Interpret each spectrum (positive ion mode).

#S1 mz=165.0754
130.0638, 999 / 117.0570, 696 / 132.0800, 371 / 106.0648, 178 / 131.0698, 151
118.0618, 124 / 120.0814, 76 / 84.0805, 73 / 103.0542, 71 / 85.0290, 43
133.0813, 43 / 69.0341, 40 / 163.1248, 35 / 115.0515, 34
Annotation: Ion C6H13O5+, likely [M+H]+ of C6H12O5; structure open. Eluted at 0.3 min.

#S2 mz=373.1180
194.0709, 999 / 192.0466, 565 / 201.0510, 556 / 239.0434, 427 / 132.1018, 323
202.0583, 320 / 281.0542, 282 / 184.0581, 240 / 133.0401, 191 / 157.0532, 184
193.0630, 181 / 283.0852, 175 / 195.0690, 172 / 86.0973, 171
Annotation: By mass alone: 132.1018 C6H14NO2+. Eluted at 0.4 min.

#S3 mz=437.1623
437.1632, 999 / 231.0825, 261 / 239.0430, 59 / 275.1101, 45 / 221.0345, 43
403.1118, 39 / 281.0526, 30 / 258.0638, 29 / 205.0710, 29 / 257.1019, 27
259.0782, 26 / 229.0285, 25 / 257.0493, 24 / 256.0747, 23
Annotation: Ion C16H30NaO12+, likely [M+Na]+ of C16H30O12; structure open. Another ion of the same compound would help confirm this. Estimated probability 0.78. Eluted at 0.5 min.
Assigned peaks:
  205.0710 C8H13O6+
  231.0825 C8H16NaO6+
  257.0493 C7H13O10+
  259.0782 C9H16NaO7+
  275.1101 C10H20NaO7+
  437.1632 precursor

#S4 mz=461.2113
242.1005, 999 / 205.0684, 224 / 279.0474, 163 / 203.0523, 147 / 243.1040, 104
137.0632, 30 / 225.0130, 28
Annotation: Not annotated. Eluted at 0.7 min.

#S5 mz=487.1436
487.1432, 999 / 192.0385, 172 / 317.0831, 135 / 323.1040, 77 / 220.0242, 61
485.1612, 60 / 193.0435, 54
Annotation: Best ion formula, uncertain: C19H28NaO13+. Estimated probability 0.86. Eluted at 0.7 min.
Assigned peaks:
  192.0385 C8H9NaO4+•
  317.0831 C11H18NaO9+
  487.1432 precursor
Ranked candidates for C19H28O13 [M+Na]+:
  COc1cc(OC2OC(COC3OCC(O)(CO)C3O)C(O)C(O)C2O)cc(OC)c1O (0.16)
  COc1cc(OC2OC(COC3COC(O)(CO)C3O)C(O)C(O)C2O)cc(OC)c1O (0.10)
  COc1cc(OC2OC(COC3OCC(O)(CO)C3O)C(O)C(O)C2O)cc(O)c1OC (0.05)
  COc1cc(OC2OC(COC3OCC(O)C(O)C3O)C(O)C(O)C2O)cc(OC)c1O (in silico) (0.03)
  something else (0.66)

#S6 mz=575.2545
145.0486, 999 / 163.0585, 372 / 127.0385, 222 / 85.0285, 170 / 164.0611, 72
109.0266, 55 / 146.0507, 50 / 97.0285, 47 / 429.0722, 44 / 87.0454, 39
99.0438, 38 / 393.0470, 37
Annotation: Best ion formula, uncertain: C23H43O16+. Estimated probability 0.76. Eluted at 2.4 min.
Assigned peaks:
  85.0285 C4H5O2+
  97.0285 C5H5O2+
  127.0385 C6H7O3+
  145.0486 C6H9O4+

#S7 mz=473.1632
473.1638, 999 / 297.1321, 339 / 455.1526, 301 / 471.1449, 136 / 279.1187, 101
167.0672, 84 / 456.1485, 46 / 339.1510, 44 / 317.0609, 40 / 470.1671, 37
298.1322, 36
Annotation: Best ion formula, uncertain: C19H30NaO12+. Estimated probability 0.72. Eluted at 2.9 min.
Assigned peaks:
  167.0672 C7H12NaO3+
  279.1187 C13H20NaO5+
  297.1321 C15H21O6+
  455.1526 C19H28NaO11+ loss of H2O
  473.1638 precursor

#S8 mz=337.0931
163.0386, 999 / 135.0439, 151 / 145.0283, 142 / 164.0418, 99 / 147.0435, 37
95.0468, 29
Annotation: Ion C16H17O8+, likely [M+H]+ of C16H16O8; structure open. Estimated probability 0.81. Eluted at 3.3 min.
Assigned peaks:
  135.0439 C8H7O2+
  145.0283 C9H5O2+
  163.0386 C9H7O3+
Ranked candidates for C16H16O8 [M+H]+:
  Dactylifric acid, O=C(C=Cc1ccc(O)c(O)c1)OC1C=C(C(=O)O)CC(O)C1O (0.14)
  3-Caffeoylquinic acid lactone, O=C(C=Cc1ccc(O)c(O)c1)OC1CC2(O)CC(OC2=O)C1O (0.09)
  4-o-caffeoylshikimic acid, O=C(C=Cc1ccc(O)c(O)c1)OC1C(O)C=C(C(=O)O)CC1O (0.07)
  O=C(C=Cc1ccc(O)c(O)c1)OC12CC(O)C(O)C(C1)OC2=O (0.05)
  something else (0.65)

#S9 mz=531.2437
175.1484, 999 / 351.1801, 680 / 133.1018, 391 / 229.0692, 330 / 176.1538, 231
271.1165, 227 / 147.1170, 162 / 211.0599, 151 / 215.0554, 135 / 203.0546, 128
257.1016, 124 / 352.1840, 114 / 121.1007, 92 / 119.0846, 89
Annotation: Best ion formula, uncertain: C25H39O12+. Estimated probability 0.84. Eluted at 3.6 min.
Assigned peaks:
  119.0846 C9H11+
  121.1007 C9H13+
  133.1018 C10H13+
  147.1170 C11H15+
  175.1484 C13H19+
  203.0546 C8H11O6+
  211.0599 C10H11O5+
  215.0554 C9H11O6+
  229.0692 C10H13O6+
  257.1016 C12H17O6+
  271.1165 C13H19O6+
  351.1801 C19H27O6+

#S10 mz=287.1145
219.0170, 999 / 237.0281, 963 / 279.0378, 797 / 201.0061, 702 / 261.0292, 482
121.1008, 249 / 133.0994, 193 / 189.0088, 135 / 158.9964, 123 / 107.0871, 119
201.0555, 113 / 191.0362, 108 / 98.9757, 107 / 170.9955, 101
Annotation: By mass alone: 121.1008 C9H13+. Eluted at 3.7 min.

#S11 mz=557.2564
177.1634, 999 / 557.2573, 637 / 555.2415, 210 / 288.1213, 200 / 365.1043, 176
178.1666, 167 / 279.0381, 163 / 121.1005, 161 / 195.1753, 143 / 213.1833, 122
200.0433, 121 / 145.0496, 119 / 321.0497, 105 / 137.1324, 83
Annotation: Best ion formula, uncertain: C25H42NaO12+. Estimated probability 0.78. Eluted at 3.7 min.
Assigned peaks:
  121.1005 C9H13+
  137.1324 C10H17+
  145.0496 C6H9O4+
  177.1634 C13H21+
  365.1043 C12H22NaO11+
  557.2573 precursor

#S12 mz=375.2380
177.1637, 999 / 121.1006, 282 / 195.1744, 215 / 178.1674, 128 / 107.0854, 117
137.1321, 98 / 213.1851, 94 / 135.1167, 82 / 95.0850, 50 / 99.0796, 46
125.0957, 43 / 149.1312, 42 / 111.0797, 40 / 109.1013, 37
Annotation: Tentatively Tsangane L 3-glucoside, CC1=C(CCC(C)O)C(C)(C)CC(OC2OC(CO)C(O)C(O)C2O)C1 or a related isomer (C19H34O7, [M+H]+). Estimated probability 0.65. Eluted at 3.7 min.
Assigned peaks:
  95.0850 C7H11+
  99.0796 C6H11O+
  107.0854 C8H11+
  121.1006 C9H13+
  125.0957 C8H13O+
  135.1167 C10H15+
  137.1321 C10H17+
  149.1312 C11H17+
  177.1637 C13H21+
  195.1744 C13H23O+
  213.1851 C13H25O2+
Ranked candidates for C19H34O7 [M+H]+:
  Tsangane L 3-glucoside, CC1=C(CCC(C)O)C(C)(C)CC(OC2OC(CO)C(O)C(O)C2O)C1 (0.34)
  CC1=C(CCC(C)OC2OC(CO)C(O)C(O)C2O)C(C)(C)CC(O)C1 (0.12)
  something else (0.54)

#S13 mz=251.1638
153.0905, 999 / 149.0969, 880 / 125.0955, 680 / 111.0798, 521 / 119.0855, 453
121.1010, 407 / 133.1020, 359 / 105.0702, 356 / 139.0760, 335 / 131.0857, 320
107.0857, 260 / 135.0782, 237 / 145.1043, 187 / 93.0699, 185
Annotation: Ion C15H23O3+, likely [M+H]+ of C15H22O3; structure open. Estimated probability 0.87. Eluted at 3.8 min.
Assigned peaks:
  93.0699 C7H9+
  105.0702 C8H9+
  107.0857 C8H11+
  111.0798 C7H11O+
  119.0855 C9H11+
  121.1010 C9H13+
  125.0955 C8H13O+
  131.0857 C10H11+
  139.0760 C8H11O2+
  153.0905 C9H13O2+ loss of C6H10O
Ranked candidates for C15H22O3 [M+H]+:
  2-cis,4-trans-xanthoxin, CC(C=CC12OC1(C)CC(O)CC2(C)C)=CC=O (0.24)
  CC(C=CO)=CCC1(O)C(C)=CC(=O)CC1(C)C (0.04)
  something else (0.72)

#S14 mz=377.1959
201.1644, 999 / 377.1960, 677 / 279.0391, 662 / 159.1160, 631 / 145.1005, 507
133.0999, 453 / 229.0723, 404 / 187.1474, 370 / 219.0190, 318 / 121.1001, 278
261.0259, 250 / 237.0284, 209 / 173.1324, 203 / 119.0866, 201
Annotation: Best ion formula, uncertain: C21H29O6+. Another ion of the same compound would help confirm this. Eluted at 3.9 min.

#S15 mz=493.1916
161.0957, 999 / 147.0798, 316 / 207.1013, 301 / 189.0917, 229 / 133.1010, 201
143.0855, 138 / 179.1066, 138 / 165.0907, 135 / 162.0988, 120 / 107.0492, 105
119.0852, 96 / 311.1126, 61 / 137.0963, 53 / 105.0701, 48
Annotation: Ion C21H33O13+, likely [M+H]+ of C21H32O13; structure open. Estimated probability 0.82. Eluted at 3.9 min.
Assigned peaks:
  105.0701 C8H9+
  107.0492 C7H7O+
  119.0852 C9H11+
  133.1010 C10H13+
  137.0963 C9H13O+
  143.0855 C11H11+
  147.0798 C10H11O+
  161.0957 C11H13O+
  165.0907 C10H13O2+
  179.1066 C11H15O2+
  207.1013 C12H15O3+
  311.1126 C15H19O7+

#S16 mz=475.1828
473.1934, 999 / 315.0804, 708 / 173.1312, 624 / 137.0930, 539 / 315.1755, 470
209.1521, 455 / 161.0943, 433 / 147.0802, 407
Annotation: Best ion formula, uncertain: C21H31O12+. Another ion of the same compound would help confirm this. Much of the strong signal is not assigned to this ion. Eluted at 3.9 min.

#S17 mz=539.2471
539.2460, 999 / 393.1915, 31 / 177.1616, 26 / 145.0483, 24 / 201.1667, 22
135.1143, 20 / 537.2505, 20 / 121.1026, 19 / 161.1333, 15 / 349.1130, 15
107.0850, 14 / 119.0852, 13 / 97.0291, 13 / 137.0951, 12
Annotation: Best ion formula, uncertain: C25H40NaO11+. Another ion of the same compound would help confirm this. Estimated probability 0.53. Eluted at 3.9 min.
Assigned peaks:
  97.0291 C5H5O2+
  107.0850 C8H11+
  119.0852 C9H11+
  137.0951 C9H13O+
  145.0483 C6H9O4+
  349.1130 C14H21O10+
  393.1915 C21H29O7+
  539.2460 precursor

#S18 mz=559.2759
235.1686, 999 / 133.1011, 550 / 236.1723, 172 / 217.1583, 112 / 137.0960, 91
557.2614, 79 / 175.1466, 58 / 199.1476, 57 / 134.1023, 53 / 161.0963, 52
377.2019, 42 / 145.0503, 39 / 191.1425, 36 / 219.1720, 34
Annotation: Best ion formula, uncertain: C27H43O12+. Estimated probability 0.84. Eluted at 4.2 min.
Assigned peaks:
  133.1011 C10H13+
  137.0960 C9H13O+
  161.0963 C11H13O+
  199.1476 C15H19+
  217.1583 C15H21O+
  235.1686 C15H23O2+
Ranked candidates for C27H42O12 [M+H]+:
  Cc1c(C)c2c(c(C)c1O)CCC(C)(COC1OC(COC3OC(CO)C(O)C(O)C3O)C(O)C(O)C1O)C2 (0.15)
  something else (0.85)

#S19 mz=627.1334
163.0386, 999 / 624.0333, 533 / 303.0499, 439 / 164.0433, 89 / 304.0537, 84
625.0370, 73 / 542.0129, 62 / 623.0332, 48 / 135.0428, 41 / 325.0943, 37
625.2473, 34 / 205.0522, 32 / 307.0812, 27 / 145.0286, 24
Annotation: Ion C30H27O15+, likely [M+H]+ of C30H26O15; structure open. A better scan would help confirm this. Estimated probability 0.90. Eluted at 4.2 min.
Assigned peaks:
  135.0428 C8H7O2+
  163.0386 C9H7O3+
  303.0499 C15H11O7+

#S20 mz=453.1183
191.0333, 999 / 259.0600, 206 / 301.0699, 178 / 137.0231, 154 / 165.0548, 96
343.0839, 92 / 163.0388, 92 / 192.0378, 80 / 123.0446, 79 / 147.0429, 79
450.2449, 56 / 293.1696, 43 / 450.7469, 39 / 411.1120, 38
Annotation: [M+H]+ of C24H20O9; best candidate, uncertain: Cinchonain-Ib, O=C1CC(c2ccc(O)c(O)c2)c2c(cc(O)c3c2OC(c2ccc(O)c(O)c2)C(O)C3)O1. Likely class: Flavonoids. Estimated probability 0.64. Eluted at 4.3 min.
Assigned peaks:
  123.0446 C7H7O2+
  137.0231 C7H5O3+
  147.0429 C9H7O2+
  163.0388 C9H7O3+
  165.0548 C9H9O3+
  191.0333 C10H7O4+
  259.0600 C14H11O5+
  301.0699 C16H13O6+
Ranked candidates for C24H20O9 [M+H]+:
  Cinchonain-Ib, O=C1CC(c2ccc(O)c(O)c2)c2c(cc(O)c3c2OC(c2ccc(O)c(O)c2)C(O)C3)O1 (0.64)
  cinchonain Id, O=C1CC(c2ccc(O)c(O)c2)c2c(O)cc3c(c2O1)CC(O)C(c1ccc(O)c(O)c1)O3 (0.05)
  O=C1CC(c2ccc(O)c(O)c2)c2c(cc3c(c2O)CC(O)C(c2ccc(O)c(O)c2)O3)O1 (0.04)
  something else (0.27)

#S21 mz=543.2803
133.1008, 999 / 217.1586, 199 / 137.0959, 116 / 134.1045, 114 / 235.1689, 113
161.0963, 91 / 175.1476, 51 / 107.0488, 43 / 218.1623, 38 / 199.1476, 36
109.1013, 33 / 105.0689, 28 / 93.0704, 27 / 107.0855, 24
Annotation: By mass alone: 137.0959 C9H13O+, 133.1008 C10H13+. Eluted at 4.3 min.

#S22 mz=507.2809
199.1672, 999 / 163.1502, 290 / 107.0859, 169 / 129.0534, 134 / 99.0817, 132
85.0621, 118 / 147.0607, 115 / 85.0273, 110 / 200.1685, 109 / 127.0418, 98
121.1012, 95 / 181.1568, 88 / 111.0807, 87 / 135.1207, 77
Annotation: By mass alone: 121.1012 C9H13+, 111.0807 C7H11O+, 107.0859 C8H11+. Eluted at 4.3 min.

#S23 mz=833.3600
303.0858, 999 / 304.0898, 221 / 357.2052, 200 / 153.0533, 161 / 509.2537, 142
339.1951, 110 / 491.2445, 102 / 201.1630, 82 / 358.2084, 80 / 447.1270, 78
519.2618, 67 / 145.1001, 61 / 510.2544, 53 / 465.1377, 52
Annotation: Losses from the precursor: C12H20O10 to 509.2537. By mass alone: 145.1001 C11H13+. Eluted at 4.7 min.

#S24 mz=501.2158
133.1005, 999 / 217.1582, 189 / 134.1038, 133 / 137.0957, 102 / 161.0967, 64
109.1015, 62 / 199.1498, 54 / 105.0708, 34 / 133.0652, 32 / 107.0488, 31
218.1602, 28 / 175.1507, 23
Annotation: By mass alone: 133.1005 C10H13+, 109.1015 C8H13+. Eluted at 4.8 min.

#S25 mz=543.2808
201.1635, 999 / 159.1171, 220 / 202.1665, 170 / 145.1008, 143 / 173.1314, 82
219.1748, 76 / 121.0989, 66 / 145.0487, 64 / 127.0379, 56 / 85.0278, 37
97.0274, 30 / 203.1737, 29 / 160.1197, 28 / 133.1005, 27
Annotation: Best ion formula, uncertain: C27H43O11+. Estimated probability 0.76. Eluted at 5.0 min.
Assigned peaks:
  127.0379 C6H7O3+
  145.0487 C6H9O4+
  145.1008 C11H13+
  159.1171 C12H15+
  173.1314 C13H17+
  201.1635 C15H21+
  219.1748 C15H23O+

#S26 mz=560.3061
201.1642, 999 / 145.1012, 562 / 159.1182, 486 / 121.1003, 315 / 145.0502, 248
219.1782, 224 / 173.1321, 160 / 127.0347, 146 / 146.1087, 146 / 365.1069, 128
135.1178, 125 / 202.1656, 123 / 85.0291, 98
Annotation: Best ion formula, uncertain: C27H46NO11+. Estimated probability 0.63. Eluted at 5.0 min.
Assigned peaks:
  85.0291 C4H5O2+
  121.1003 C9H13+
  145.0502 C6H9O4+
  145.1012 C11H13+
  146.1087 C11H14+•
  173.1321 C13H17+
  201.1642 C15H21+
  365.1069 C14H21O11+

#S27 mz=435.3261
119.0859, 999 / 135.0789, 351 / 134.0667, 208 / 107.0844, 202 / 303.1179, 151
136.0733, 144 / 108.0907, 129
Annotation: Best ion formula, uncertain: C30H43O2+. Estimated probability 0.66. Eluted at 6.3 min.
Assigned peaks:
  107.0844 C8H11+
  119.0859 C9H11+

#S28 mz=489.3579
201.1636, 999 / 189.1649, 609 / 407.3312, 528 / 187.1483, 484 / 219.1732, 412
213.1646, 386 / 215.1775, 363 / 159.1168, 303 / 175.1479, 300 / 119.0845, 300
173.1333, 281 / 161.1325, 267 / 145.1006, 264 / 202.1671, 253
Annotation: [M+H]+ of C30H48O5; probably euscaphic acid, CC1CCC2(C(=O)O)CCC3(C)C(=CCC4C5(C)CC(O)C(O)C(C)(C)C5CCC43C)C2C1(C)O or a near isomer. Estimated probability 0.89. Eluted at 6.4 min.
Assigned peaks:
  119.0845 C9H11+
  145.1006 C11H13+
  159.1168 C12H15+
  161.1325 C12H17+
  175.1479 C13H19+
  187.1483 C14H19+
  201.1636 C15H21+
  219.1732 C15H23O+
  407.3312 C29H43O+ loss of CH6O4
Ranked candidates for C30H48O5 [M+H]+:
  euscaphic acid, CC1CCC2(C(=O)O)CCC3(C)C(=CCC4C5(C)CC(O)C(O)C(C)(C)C5CCC43C)C2C1(C)O (0.40)
  arjunic acid, CC1(C)CCC2(C(=O)O)CCC3(C)C(=CCC4C5(C)CC(O)C(O)C(C)(C)C5CCC43C)C2C1O (0.07)
  CC(C(=O)O)C1(O)CCC2C3=CCC4C5(C)CC(O)C(O)C(C)(C)C5CCC4(C)C3(C)CCC21C (0.04)
  CC1(C)CCC2(C(=O)O)CCC3(C)C(=CCC4C5(C)CC(O)C(O)C(C)(C)C5CCC43C)C2(O)C1 (0.04)
  something else (0.45)

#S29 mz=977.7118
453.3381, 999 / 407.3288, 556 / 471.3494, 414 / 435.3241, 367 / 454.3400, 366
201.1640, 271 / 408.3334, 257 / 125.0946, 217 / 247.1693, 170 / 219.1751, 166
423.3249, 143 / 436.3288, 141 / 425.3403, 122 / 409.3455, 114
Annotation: Best ion formula, uncertain: C60H97O10+. Another ion of the same compound would help confirm this. Eluted at 6.4 min.

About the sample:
Source given for the study: food metagenome
Acquired on: maXis
Extract: ethanol-water
Material: food
Method: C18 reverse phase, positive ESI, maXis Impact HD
Study: GFOP - Food - Plate1-26;28
